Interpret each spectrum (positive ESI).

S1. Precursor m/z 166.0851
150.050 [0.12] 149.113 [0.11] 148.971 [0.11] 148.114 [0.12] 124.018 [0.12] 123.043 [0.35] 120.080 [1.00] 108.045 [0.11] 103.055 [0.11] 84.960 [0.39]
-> Losses from the precursor: CH2O2 to 120.080. Low-mass fragments fit 103.055 C8H7+. Retention 0.5 min.

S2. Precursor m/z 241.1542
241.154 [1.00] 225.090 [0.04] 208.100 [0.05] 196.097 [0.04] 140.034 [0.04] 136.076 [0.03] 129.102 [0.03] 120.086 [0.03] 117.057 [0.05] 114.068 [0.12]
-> Losses from the precursor: C2H7N to 196.097. Low-mass fragments fit 140.034 C6H6NO3+, 136.076 C8H10NO+. Commonly read as 136.076 (tyrosine immonium), though other structures fit. Retention 0.5 min.

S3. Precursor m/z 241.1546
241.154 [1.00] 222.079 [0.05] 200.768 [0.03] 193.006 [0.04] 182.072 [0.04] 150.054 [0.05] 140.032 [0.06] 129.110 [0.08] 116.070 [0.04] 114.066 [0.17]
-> Tentative composition C12H21N2O3+. Retention 0.6 min.

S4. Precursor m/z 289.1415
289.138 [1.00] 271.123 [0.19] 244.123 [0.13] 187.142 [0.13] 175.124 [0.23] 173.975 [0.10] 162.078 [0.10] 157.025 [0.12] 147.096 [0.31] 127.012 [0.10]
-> Tentative composition C12H21N2O6+. A better scan would help confirm this. Retention 0.6 min.

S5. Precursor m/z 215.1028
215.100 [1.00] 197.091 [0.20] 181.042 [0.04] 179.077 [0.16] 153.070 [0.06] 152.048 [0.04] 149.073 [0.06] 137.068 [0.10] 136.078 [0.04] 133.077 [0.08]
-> Losses from the precursor: H2O to 197.091. Retention 0.6 min.

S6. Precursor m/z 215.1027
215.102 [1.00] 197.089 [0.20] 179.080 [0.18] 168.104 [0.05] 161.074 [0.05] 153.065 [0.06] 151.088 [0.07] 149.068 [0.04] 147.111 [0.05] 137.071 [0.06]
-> No confident match or formula. Retention 0.7 min.

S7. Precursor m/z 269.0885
252.145 [0.06] 197.057 [0.13](C8H9N2O4+ loss of C2H4N2O) 152.056 [0.16](C4H10NO5+ loss of C6H3N3) 145.069 [0.03] 140.034 [0.11](C6H6NO3+ loss of C4H7N3O2) 138.048 [0.09] 138.021 [0.04] 137.045 [1.00] 136.062 [0.40] 123.051 [0.04]
-> Likely Inosine, O=c1nc[nH]c2c1ncn2C1OC(CO)C(O)C1O or a close isomer (C10H12N4O5, [M+H]+). Retention 0.7 min.
Ranked candidates for C10H12N4O5 [M+H]+: 44% Inosine, O=c1nc[nH]c2c1ncn2C1OC(CO)C(O)C1O; 38% Allopurinol riboside, OCC1OC(n2ncc3c(O)ncnc32)C(O)C1O; 3% 2-(hydroxymethyl)-5-(7H-purin-6-yloxy)oxolane-3,4-diol, OCC1OC(Oc2ncnc3nc[nH]c23)C(O)C1O; 15% not listed

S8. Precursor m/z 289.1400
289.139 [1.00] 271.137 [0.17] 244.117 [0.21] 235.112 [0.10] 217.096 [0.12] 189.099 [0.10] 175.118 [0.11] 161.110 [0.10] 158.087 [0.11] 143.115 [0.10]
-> Tentative composition C12H21N2O6+. A better scan would help confirm this. Retention 0.7 min.

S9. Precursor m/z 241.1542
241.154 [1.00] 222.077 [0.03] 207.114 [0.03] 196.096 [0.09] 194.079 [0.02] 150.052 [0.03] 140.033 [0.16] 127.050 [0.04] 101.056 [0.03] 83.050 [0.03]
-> Losses from the precursor: C2H7N to 196.096. Low-mass fragments fit 83.050 C5H7O+. Retention 0.7 min.

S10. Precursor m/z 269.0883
197.054 [0.11](C8H9N2O4+ loss of C2H4N2O) 165.056 [0.04] 152.054 [0.10] 140.035 [0.06](C6H6NO3+ loss of C4H7N3O2) 138.045 [0.05] 137.045 [1.00](C5H5N4O+ from *n1cnc2c(=O)nc[nH]c21) 136.061 [0.22](C4H10NO4+ loss of C6H3N3O) 119.036 [0.06] 115.038 [0.03] 110.070 [0.04]
-> Likely Inosine, O=c1nc[nH]c2c1ncn2C1OC(CO)C(O)C1O (C10H12N4O5, [M+H]+). Retention 0.7 min.
Ranked candidates for C10H12N4O5 [M+H]+: 85% Inosine, O=c1nc[nH]c2c1ncn2C1OC(CO)C(O)C1O; 15% not listed

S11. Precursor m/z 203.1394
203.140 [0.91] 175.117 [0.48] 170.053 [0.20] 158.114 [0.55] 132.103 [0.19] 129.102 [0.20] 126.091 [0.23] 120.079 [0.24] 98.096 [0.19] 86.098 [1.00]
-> Likely formula C9H18N2O3 ([M+H]+, ion C9H19N2O3+). Retention 0.7 min.

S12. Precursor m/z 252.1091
252.106 [0.20] 235.111 [0.06] 209.995 [0.05] 182.080 [0.09] 175.125 [0.06] 155.080 [0.06] 150.060 [0.08] 137.046 [0.83](C5H5N4O+ loss of C5H9NO2) 136.062 [1.00](C5H6N5+ loss of C5H8O3) 129.102 [0.07]
-> Tentative composition C10H14N5O3+. Retention 0.7 min.
Ranked candidates for C10H13N5O3 [M+H]+: 10% cordycepin, Nc1ncnc2c1ncn2C1OC(CO)CC1O; 3% Oxetanocin A, Nc1ncnc2c1ncn2C1OC(CO)C1CO; 87% not listed

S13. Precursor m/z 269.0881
152.057 [0.09] 138.049 [0.12] 137.046 [1.00](C5H5N4O+ from *n1cnc2c(=O)nc[nH]c21) 136.061 [0.33](C4H10NO4+ loss of C6H3N3O) 119.036 [0.03]
-> Likely Inosine, O=c1nc[nH]c2c1ncn2C1OC(CO)C(O)C1O (C10H12N4O5, [M+H]+). Retention 0.7 min.
Ranked candidates for C10H12N4O5 [M+H]+: 90% Inosine, O=c1nc[nH]c2c1ncn2C1OC(CO)C(O)C1O; 10% not listed

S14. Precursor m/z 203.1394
203.138 [0.89](C9H19N2O3+ precursor) 179.121 [0.11] 175.120 [0.18] 173.108 [0.18] 172.097 [0.09](C8H14NO3+ loss of CH5N) 158.119 [0.53] 157.134 [0.18](C8H17N2O+ loss of CH2O2) 144.101 [0.09](C7H14NO2+ loss of C2H5NO) 132.101 [0.24](C6H14NO2+ loss of C3H5NO) 86.097 [1.00](C5H12N+ loss of C4H7NO3)
-> Likely formula C9H18N2O3 ([M+H]+, ion C9H19N2O3+). Class: Carboxylic acids and derivatives. Retention 0.8 min.
Ranked candidates for C9H18N2O3 [M+H]+: 7% Ala-Ile, CCC(C)C(NC(=O)C(C)N)C(=O)O; 7% H-Beta-Ala-Leu-OH, CC(C)CC(NC(=O)CCN)C(=O)O; 86% not listed

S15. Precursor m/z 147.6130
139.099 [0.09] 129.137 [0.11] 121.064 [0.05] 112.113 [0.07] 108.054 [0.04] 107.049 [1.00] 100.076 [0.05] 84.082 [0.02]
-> No annotation. Retention 0.8 min.

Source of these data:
Organism or sample type: Mus musculus
Acquired on: Bruker impact HD (Q-TOF)
Time: embryonic day 17.5
Material: cecum
Dataset: Maternal and fetal metabolites during MIA (mouse) Streptomycin/control E17.5
Repository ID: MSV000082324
